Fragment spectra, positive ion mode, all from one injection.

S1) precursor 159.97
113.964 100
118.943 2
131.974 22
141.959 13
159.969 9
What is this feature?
Reads as inorganic or metal-containing ion. Retention time: 40 s.

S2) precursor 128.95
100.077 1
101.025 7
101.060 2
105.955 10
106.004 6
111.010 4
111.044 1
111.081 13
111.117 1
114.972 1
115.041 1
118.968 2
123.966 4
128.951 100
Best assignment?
No confident match or formula. Retention time: 34 s.

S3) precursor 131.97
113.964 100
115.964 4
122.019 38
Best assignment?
Reads as inorganic or metal-containing ion. Retention time: 36 s.

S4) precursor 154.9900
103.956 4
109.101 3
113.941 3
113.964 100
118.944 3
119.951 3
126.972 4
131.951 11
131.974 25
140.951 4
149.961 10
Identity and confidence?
Reads as inorganic or metal-containing ion. Retention time: 33 s.

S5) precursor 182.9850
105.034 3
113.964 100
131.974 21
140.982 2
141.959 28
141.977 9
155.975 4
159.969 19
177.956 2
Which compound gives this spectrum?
Reads as inorganic or metal-containing ion. Retention time: 39 s.

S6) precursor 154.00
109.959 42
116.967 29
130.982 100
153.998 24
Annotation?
Reads as inorganic or metal-containing ion. Retention time: 38 s.

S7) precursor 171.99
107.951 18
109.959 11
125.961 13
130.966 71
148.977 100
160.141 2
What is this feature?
Reads as inorganic or metal-containing ion. Retention time: 38 s.

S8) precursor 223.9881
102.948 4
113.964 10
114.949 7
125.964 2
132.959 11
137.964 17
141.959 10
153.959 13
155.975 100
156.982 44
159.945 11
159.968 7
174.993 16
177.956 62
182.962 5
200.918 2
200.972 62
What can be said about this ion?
Reads as inorganic or metal-containing ion. Retention time: 33 s.

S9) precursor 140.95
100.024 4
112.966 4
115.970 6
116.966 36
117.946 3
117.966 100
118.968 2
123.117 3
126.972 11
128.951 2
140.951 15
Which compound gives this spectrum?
Reads as inorganic or metal-containing ion. Retention time: 36 s.

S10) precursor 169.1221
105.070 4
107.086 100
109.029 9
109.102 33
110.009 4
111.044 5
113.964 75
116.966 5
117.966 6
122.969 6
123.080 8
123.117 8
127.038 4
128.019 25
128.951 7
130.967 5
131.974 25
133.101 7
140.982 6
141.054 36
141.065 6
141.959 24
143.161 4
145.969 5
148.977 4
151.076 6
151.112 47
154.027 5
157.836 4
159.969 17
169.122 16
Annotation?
Fragments with one fitting formula: 123.117 C9H15+, 109.102 C8H13+, 107.086 C8H11+. Retention time: 32 s.

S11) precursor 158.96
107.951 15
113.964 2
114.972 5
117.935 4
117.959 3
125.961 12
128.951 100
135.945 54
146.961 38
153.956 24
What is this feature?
Reads as inorganic or metal-containing ion. Retention time: 34 s.

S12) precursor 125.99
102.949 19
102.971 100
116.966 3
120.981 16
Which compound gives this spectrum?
Reads as inorganic or metal-containing ion. Retention time: 39 s.

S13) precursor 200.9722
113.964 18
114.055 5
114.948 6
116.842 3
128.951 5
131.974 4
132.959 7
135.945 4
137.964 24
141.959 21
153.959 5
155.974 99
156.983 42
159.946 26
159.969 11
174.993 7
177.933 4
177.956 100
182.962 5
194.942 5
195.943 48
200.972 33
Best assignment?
Reads as inorganic or metal-containing ion. A better scan would help confirm this. Retention time: 34 s.

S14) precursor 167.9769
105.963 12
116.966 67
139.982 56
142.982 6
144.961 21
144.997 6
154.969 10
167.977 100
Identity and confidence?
Reads as inorganic or metal-containing ion. Retention time: 34 s.

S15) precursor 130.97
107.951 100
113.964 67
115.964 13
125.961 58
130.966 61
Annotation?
Reads as inorganic or metal-containing ion. Retention time: 34 s.

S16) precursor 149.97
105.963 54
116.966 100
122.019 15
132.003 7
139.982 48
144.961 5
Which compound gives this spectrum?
Reads as inorganic or metal-containing ion. Retention time: 39 s.

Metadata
Acquired on: qExactive
Study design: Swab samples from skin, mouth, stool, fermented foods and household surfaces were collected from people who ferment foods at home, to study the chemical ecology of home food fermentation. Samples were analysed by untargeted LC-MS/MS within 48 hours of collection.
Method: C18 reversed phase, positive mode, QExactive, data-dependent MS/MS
Run type: blank
Title: Fermentation Festival Samples GNPS
